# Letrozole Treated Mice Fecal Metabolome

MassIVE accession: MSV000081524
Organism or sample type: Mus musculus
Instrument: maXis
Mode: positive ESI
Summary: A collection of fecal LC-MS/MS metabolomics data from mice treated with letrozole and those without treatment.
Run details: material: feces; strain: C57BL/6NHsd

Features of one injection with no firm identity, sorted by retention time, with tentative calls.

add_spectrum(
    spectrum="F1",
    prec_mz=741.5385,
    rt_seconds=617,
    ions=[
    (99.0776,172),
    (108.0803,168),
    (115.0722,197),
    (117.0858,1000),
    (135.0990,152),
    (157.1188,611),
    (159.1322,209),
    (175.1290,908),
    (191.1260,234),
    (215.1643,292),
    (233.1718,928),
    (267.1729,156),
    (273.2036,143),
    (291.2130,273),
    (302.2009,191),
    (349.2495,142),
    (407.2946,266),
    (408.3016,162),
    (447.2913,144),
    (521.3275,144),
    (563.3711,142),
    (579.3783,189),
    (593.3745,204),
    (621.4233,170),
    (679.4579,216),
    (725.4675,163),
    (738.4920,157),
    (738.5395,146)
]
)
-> Small ions: 135.0990 C6H15O3+, 108.0803 C7H10N+.

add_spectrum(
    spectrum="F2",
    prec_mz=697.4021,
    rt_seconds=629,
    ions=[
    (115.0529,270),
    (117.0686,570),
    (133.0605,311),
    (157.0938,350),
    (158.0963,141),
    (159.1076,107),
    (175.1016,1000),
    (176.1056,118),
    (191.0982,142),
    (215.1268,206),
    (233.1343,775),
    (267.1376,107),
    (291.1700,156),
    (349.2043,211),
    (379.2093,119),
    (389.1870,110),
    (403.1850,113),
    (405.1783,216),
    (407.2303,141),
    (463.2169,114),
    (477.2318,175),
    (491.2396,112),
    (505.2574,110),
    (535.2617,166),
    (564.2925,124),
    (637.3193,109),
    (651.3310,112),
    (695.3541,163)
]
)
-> Small ions: 117.0686 C9H9+, 115.0529 C9H7+.

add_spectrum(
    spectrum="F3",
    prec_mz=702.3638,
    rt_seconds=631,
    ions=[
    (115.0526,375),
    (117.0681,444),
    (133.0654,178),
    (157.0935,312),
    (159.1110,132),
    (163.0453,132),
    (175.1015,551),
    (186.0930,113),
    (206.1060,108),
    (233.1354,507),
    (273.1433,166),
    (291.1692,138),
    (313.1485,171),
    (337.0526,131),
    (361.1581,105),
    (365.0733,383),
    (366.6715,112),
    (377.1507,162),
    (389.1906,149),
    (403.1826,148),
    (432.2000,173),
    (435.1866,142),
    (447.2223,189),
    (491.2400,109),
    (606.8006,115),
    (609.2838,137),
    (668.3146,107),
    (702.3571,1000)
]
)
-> Small ions: 117.0681 C9H9+, 115.0526 C9H7+.

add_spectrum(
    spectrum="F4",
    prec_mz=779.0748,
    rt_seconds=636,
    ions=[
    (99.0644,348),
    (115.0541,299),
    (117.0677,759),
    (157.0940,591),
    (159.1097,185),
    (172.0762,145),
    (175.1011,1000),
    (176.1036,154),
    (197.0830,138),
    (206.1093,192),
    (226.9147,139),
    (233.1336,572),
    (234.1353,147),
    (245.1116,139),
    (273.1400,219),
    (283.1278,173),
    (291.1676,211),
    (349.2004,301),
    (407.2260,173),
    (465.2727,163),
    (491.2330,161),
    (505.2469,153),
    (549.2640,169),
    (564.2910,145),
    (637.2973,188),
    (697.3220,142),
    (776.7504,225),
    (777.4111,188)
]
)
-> Small ions: 99.0644 C3H7N4+.

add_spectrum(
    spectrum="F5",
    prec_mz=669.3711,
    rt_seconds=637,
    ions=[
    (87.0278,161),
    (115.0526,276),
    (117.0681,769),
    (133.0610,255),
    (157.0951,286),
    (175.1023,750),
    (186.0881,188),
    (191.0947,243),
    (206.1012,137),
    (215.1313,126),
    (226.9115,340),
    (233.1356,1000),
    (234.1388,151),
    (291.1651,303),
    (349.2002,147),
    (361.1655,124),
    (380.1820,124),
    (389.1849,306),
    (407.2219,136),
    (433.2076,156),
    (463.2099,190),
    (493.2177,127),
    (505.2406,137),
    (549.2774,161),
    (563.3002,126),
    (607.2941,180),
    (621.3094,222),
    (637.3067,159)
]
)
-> Small ions: 117.0681 C9H9+, 115.0526 C9H7+.

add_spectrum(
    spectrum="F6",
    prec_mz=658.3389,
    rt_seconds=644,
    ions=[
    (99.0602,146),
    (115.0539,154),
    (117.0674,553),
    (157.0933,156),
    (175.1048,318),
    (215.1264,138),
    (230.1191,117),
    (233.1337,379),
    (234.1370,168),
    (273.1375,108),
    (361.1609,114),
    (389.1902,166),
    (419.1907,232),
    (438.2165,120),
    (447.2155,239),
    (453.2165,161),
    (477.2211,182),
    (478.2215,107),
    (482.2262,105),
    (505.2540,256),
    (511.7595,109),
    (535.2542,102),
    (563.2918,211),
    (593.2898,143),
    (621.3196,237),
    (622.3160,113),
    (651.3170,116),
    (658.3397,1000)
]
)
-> Neutral losses: 2 H2O to 622.3160. Small ions: 115.0539 C9H7+.

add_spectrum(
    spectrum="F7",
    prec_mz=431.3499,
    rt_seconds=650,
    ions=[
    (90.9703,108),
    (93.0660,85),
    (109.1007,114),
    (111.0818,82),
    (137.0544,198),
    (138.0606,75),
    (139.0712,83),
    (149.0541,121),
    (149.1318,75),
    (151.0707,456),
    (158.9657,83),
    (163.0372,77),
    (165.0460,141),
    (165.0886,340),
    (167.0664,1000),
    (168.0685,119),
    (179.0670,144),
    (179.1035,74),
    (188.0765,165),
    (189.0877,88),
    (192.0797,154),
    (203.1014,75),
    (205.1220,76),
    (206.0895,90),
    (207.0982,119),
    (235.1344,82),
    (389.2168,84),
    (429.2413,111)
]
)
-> Assigned ions: 207.0982 C12H15O3+, 189.0877 C12H13O2+, 165.0886 C10H13O2+, 163.0372 C9H7O3+, 149.1318 C11H17+, 109.1007 C8H13+. Best ion formula, uncertain: C28H47O3+. Much of the strong signal is not assigned to this ion.

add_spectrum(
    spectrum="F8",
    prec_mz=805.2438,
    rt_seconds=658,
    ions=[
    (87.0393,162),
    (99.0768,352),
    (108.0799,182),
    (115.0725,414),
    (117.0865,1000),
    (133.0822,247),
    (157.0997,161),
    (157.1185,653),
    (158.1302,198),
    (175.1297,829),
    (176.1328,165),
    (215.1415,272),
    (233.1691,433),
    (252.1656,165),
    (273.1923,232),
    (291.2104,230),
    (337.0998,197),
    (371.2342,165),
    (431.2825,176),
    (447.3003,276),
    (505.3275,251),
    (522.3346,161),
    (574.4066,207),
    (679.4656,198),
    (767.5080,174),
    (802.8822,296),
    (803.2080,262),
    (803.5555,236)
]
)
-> Small ions: 157.0997 C12H13+, 108.0799 C7H10N+.

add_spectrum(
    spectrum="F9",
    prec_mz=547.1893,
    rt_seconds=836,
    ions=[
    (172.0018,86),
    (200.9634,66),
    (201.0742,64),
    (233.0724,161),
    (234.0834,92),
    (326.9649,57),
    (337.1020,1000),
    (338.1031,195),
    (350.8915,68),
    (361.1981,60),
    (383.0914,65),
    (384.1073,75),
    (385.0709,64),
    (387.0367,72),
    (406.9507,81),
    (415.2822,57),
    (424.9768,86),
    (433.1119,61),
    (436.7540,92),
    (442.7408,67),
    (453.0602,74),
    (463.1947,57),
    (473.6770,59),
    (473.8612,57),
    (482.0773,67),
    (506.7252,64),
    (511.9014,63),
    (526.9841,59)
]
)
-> Best ion formula, uncertain: C30H31N2O6S+. Estimated probability 0.53.
Ranked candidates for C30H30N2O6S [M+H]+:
CCOC(Cc1ccc(OCc2ccc(Sc3ccc(-c4cc(C(=O)NC)no4)cc3)cc2C)cc1)C(=O)O, p=0.22
other, p=0.78
